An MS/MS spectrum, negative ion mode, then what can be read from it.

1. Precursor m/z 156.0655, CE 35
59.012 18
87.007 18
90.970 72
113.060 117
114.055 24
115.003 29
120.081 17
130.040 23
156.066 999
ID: Neutral losses: C2H2O to 114.055, HNCO to 113.060. Observed at 23.1 min.

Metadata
Organism: Saccharomyces cerevisiae
Mass spectrometer: Thermo Q Exactive Orbitrap
This injection: genotype: histone H3 H113N mutant; material: yeast cells; medium: yeast Synthetic Complete Medium; extract: 80% methanol
Data set: A pathogenic role for histone H3 copper reductase activity in a yeast model of Friedreich’s Ataxia
